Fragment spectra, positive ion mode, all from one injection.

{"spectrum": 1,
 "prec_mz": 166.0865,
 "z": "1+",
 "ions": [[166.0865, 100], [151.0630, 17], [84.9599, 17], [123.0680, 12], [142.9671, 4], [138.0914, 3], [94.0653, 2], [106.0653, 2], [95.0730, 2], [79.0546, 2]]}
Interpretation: Ion C9H12NO2+, likely [M+H]+ of C9H11NO2; structure open. Confidence 0.77. RT 4.0 min.
Peaks: 79.0546: C6H7+ (loss of C3H5NO2); 94.0653: C6H8N+ (loss of C3H4O2); 106.0653: C7H8N+ (loss of C2H4O2); 123.0680: C7H9NO+•; 138.0914: C8H12NO+ (loss of CO); 151.0630: C8H9NO2+•; 166.0865: C9H12NO2+ (precursor)

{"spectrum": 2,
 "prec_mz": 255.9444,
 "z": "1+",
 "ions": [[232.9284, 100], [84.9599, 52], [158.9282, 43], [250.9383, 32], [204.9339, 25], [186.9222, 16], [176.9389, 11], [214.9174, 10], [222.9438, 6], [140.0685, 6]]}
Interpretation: Likely inorganic or metal-containing ion. Confidence 0.80. RT 4.0 min.

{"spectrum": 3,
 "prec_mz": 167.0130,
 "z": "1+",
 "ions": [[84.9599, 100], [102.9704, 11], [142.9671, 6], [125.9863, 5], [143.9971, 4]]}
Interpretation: Likely inorganic or metal-containing ion. Confidence 0.80. RT 4.0 min.

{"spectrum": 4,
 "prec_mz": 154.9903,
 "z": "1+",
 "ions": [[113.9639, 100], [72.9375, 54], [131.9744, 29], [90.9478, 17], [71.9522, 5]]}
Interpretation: Likely inorganic or metal-containing ion. Confidence 0.80. RT 4.0 min.

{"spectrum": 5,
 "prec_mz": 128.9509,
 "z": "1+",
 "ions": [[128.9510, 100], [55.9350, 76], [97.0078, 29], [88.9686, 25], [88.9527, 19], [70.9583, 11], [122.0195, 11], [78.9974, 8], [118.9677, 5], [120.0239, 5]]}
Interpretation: Likely inorganic or metal-containing ion. Confidence 0.80. RT 4.0 min.

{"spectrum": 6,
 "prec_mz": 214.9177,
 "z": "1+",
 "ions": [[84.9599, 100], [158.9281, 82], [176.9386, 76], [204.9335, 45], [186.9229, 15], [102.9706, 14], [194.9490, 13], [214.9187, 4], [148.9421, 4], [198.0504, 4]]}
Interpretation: Likely inorganic or metal-containing ion. Confidence 0.80. RT 4.1 min.

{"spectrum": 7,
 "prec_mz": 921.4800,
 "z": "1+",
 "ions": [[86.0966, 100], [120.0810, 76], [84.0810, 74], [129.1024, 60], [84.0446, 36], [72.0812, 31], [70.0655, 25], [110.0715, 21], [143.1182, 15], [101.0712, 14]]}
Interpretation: By mass alone: 143.1182 C7H15N2O+, 129.1024 C6H13N2O+, 120.0810 C8H10N+, 110.0715 C5H8N3+, 101.0712 C4H9N2O+, 86.0966 C5H12N+, 84.0810 C5H10N+, 84.0446 C4H6NO+, 72.0812 C4H10N+, 70.0655 C4H8N+. Commonly read as 120.0810 (phenylalanine immonium), 110.0715 (histidine immonium), 86.0966 (leucine or isoleucine immonium), though other structures fit. No formula scored well. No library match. RT 4.2 min.

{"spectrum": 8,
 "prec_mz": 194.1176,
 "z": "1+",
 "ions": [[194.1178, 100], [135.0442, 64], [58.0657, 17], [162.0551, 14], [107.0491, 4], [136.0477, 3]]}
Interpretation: [M]+ of C11H16NO2; best candidate, uncertain: (4-carboxyphenyl)methyl-trimethylazanium, C[N+](C)(C)Cc1ccc(C(=O)O)cc1. Confidence 0.57. RT 4.2 min.
Possible structures for C11H16NO2 [M]+ (probability): (4-carboxyphenyl)methyl-trimethylazanium, C[N+](C)(C)Cc1ccc(C(=O)O)cc1: 0.57; (3-carboxyphenyl)methyl-trimethylazanium, C[N+](C)(C)Cc1cccc(C(=O)O)c1: 0.06; not listed: 0.37
Peaks: 58.0657: C3H8N+; 107.0491: C7H7O+ (loss of C4H9NO); 135.0442: C8H7O2+ (loss of C3H9N); 194.1178: C11H16NO2+ (precursor)

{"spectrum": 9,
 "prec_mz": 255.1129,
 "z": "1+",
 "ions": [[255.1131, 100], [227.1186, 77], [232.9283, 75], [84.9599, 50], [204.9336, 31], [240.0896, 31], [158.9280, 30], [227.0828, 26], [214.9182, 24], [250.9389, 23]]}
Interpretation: Ion formula C15H15N2O2+; adduct and structure open. A better scan would help confirm this. Some main peaks are unassigned, so the spectrum may be mixed. RT 4.3 min.

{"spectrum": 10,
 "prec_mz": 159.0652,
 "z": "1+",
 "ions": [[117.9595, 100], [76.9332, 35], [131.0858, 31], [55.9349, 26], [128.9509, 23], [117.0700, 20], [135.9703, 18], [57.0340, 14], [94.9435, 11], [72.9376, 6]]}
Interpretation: Ion formula probably C7H11O4+. A better scan would help confirm this. Some main peaks are unassigned, so the spectrum may be mixed. RT 4.4 min.

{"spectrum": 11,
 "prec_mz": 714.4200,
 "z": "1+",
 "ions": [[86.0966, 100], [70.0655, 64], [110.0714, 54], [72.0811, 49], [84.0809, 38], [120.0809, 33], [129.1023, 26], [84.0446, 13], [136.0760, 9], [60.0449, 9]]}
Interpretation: By mass alone: 136.0760 C8H10NO+, 129.1023 C6H13N2O+, 120.0809 C8H10N+, 110.0714 C5H8N3+, 86.0966 C5H12N+, 84.0809 C5H10N+, 84.0446 C4H6NO+, 72.0811 C4H10N+, 70.0655 C4H8N+, 60.0449 C2H6NO+. Commonly read as 120.0809 (phenylalanine immonium), 110.0714 (histidine immonium), 86.0966 (leucine or isoleucine immonium), though other structures fit. No formula scored well. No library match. RT 4.5 min.

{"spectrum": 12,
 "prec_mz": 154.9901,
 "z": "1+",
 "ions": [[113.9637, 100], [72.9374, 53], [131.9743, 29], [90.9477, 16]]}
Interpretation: Likely inorganic or metal-containing ion. Confidence 0.80. RT 4.7 min.

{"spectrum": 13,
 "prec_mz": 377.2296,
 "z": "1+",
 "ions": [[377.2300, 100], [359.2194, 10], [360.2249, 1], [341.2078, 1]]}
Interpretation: [M+Na]+ of C20H34O5; best candidate, uncertain: dinoprost, CCCCCC(O)C=CC1C(O)CC(O)C1CC=CCCCC(=O)O. Likely class: Fatty Acyls. Confidence 0.68. RT 4.7 min.
Possible structures for C20H34O5 [M+Na]+ (probability): dinoprost, CCCCCC(O)C=CC1C(O)CC(O)C1CC=CCCCC(=O)O: 0.68; 5-F2c-IsoP, CCCCCC=CCC1C(O)CC(O)C1C=CC(O)CCCC(=O)O: 0.05; CCCCCC1C(=O)CC(O)C1C=CC(O)CCCCCCC(=O)O: 0.04; CCC(O)C=CC1C(O)CC(O)C1CC=CCCCCCCC(=O)O: 0.04; not listed: 0.19
Peaks: 359.2194: C20H32NaO4+ (loss of H2O); 377.2300: C20H34NaO5+ (precursor)

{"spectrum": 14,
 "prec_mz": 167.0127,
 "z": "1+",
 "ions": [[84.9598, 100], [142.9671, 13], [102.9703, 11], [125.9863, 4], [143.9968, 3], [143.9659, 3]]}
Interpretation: Likely inorganic or metal-containing ion. Confidence 0.80. RT 4.7 min.

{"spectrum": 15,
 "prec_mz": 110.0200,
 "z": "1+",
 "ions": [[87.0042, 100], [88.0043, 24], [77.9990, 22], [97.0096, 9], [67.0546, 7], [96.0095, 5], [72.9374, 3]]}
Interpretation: Likely magnesium adduct ion: MgC2H4N3O+. A better scan would help confirm this. Confidence 0.89. RT 4.8 min.

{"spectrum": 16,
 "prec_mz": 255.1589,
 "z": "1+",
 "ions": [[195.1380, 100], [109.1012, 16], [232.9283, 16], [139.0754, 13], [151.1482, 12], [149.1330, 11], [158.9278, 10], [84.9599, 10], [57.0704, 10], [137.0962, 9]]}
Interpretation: Ion C14H23O4+, likely [M+H]+ of C14H22O4; structure open. Confidence 0.89. RT 4.8 min.
Peaks: 57.0704: C4H9+; 109.1012: C8H13+; 137.0962: C9H13O+; 139.0754: C8H11O2+; 149.1330: C11H17+; 151.1482: C11H19+; 195.1380: C12H19O2+ (loss of C2H4O2)

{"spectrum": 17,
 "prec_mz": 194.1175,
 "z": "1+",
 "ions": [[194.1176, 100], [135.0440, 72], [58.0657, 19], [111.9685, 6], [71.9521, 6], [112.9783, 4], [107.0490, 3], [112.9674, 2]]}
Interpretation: [M]+ of C11H16NO2; best candidate, uncertain: (4-carboxyphenyl)methyl-trimethylazanium, C[N+](C)(C)Cc1ccc(C(=O)O)cc1. Confidence 0.57. RT 4.8 min.
Possible structures for C11H16NO2 [M]+ (probability): (4-carboxyphenyl)methyl-trimethylazanium, C[N+](C)(C)Cc1ccc(C(=O)O)cc1: 0.57; (3-carboxyphenyl)methyl-trimethylazanium, C[N+](C)(C)Cc1cccc(C(=O)O)c1: 0.06; not listed: 0.37
Peaks: 58.0657: C3H8N+; 107.0490: C7H7O+ (loss of C4H9NO); 135.0440: C8H7O2+ (loss of C3H9N); 194.1176: C11H16NO2+ (precursor)

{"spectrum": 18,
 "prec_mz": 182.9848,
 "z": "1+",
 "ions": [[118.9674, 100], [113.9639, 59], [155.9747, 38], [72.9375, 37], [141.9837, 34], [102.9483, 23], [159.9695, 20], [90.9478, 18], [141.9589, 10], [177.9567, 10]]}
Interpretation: Likely inorganic or metal-containing ion. Confidence 0.80. RT 4.8 min.

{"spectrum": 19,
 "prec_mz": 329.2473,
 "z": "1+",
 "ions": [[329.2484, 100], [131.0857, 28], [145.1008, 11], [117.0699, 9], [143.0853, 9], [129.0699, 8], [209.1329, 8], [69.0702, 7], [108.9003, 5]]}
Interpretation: Ion formula probably C22H33O2+. Confidence 0.79. RT 4.9 min.
Peaks: 69.0702: C5H9+; 117.0699: C9H9+; 129.0699: C10H9+; 131.0857: C10H11+; 143.0853: C11H11+; 145.1008: C11H13+; 329.2484: C22H33O2+ (precursor)

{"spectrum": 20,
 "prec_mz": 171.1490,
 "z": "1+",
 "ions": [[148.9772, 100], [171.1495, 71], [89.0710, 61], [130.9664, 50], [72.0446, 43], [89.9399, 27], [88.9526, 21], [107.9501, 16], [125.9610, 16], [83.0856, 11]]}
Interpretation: Ion formula probably C9H19N2O+. Some main peaks are unassigned, so the spectrum may be mixed. RT 4.9 min.

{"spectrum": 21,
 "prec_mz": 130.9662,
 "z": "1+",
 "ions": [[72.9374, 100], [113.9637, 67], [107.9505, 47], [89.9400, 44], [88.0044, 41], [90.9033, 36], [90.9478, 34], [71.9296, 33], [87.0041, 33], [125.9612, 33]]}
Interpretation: Likely iron adduct ion: FeC2H5NO2+. Confidence 0.97. RT 4.9 min.

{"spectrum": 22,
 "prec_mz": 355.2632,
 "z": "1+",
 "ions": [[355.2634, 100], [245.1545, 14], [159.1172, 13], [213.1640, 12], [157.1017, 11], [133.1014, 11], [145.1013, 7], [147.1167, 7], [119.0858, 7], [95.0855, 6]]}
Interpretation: Ion C24H35O2+, likely [M+H-2H2O]+ of C24H38O4; structure open. Likely class: Steroids and steroid derivatives. Confidence 0.84. RT 5.0 min.
Possible structures for C24H38O4 [M+H-2H2O]+ (probability): Apocholic acid, CC(CCC(=O)O)C1CCC2=C3CCC4CC(O)CCC4(C)C3CC(O)C21C: 0.38; CC(CCC(=O)O)C1CCC2C3C(O)CC4CCC=CC4(C)C3CC(O)C12C: 0.11; 3a,7k-chenodeoxy-cholic-acid, CC(CCC(=O)O)C1CCC2C3C(=O)CC4CC(O)CCC4(C)C3CCC12C: 0.03; not listed: 0.48
Peaks: 95.0855: C7H11+; 119.0858: C9H11+; 133.1014: C10H13+; 145.1013: C11H13+; 147.1167: C11H15+; 157.1017: C12H13+; 159.1172: C12H15+; 213.1640: C16H21+; 245.1545: C16H21O2+; 355.2634: C24H35O2+ (precursor)

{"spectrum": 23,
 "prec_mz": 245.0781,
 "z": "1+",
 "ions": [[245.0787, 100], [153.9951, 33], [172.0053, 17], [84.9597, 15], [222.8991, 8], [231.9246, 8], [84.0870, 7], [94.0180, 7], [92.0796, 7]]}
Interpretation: Ion formula probably C12H14NaO4+. A better scan would help confirm this. RT 5.0 min.

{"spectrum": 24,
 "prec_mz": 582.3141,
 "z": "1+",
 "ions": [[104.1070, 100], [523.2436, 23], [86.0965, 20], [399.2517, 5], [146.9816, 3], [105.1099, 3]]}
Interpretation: Tentatively the lipid PC 20:3 (C28H50NO8P, [M+Na]+). A better scan would help confirm this. Confidence 0.67. RT 5.0 min.
Peaks: 86.0965: C5H12N+; 104.1070: C5H14NO+; 523.2436: C25H41NaO8P+ (loss of C3H9N)

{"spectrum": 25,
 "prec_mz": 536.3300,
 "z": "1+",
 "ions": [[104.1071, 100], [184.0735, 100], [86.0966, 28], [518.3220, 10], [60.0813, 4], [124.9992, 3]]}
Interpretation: By mass alone: 104.1071 C5H14NO+, 86.0966 C5H12N+. Commonly read as 104.1071 (choline), though other structures fit. No formula scored well. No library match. RT 5.0 min.

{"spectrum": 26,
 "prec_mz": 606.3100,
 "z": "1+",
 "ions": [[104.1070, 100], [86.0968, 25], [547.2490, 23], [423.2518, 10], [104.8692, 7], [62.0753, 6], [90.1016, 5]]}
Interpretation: By mass alone: 104.1070 C5H14NO+, 86.0968 C5H12N+. Commonly read as 104.1070 (choline), 86.0968 (leucine or isoleucine immonium), though other structures fit. No formula scored well. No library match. RT 5.1 min.

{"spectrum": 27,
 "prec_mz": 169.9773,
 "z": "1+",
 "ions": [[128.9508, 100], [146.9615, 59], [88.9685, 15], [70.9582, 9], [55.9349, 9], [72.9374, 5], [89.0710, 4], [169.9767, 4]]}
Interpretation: Likely inorganic or metal-containing ion. Confidence 0.80. RT 5.1 min.

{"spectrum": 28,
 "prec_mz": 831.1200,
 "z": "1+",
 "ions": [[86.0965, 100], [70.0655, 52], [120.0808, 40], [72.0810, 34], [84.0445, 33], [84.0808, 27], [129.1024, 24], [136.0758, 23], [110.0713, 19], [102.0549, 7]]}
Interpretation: By mass alone: 136.0758 C8H10NO+, 129.1024 C6H13N2O+, 120.0808 C8H10N+, 110.0713 C5H8N3+, 102.0549 C4H8NO2+, 86.0965 C5H12N+, 84.0808 C5H10N+, 84.0445 C4H6NO+, 72.0810 C4H10N+, 70.0655 C4H8N+. Commonly read as 136.0758 (tyrosine immonium), 120.0808 (phenylalanine immonium), 110.0713 (histidine immonium), though other structures fit. No formula scored well. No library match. RT 5.2 min.

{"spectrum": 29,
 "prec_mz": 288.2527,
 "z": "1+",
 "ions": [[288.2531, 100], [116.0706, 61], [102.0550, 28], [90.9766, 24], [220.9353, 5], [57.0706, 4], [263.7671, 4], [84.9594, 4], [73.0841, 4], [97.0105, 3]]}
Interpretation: Likely 2-(dodecylamino)-3-hydroxybutanoic acid, CCCCCCCCCCCCNC(C(=O)O)C(C)O or a close isomer (C16H33NO3, [M+H]+). Likely class: Carboxylic acids and derivatives. Confidence 0.79. RT 5.2 min.
Possible structures for C16H33NO3 [M+H]+ (probability): 2-(dodecylamino)-3-hydroxybutanoic acid, CCCCCCCCCCCCNC(C(=O)O)C(C)O: 0.35; 3-[2-hydroxydodecyl(methyl)amino]propanoic acid, CCCCCCCCCCC(O)CN(C)CCC(=O)O: 0.06; not listed: 0.59
Peaks: 57.0706: C4H9+; 102.0550: C4H8NO2+; 116.0706: C5H10NO2+; 288.2531: C16H34NO3+ (precursor)

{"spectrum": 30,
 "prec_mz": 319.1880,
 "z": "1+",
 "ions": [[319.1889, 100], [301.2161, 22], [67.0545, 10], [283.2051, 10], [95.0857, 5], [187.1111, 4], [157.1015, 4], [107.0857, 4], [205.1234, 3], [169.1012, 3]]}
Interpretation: By mass alone: 107.0857 C8H11+, 95.0857 C7H11+, 67.0545 C5H7+. No formula scored well. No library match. RT 5.2 min.

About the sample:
Source: Mus musculus
Acquired on: Q Exactive
Preparation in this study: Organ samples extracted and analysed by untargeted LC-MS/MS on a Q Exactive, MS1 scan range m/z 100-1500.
Sex: female
Data set: ABX 3D Mouse Plates 22-28
Accession: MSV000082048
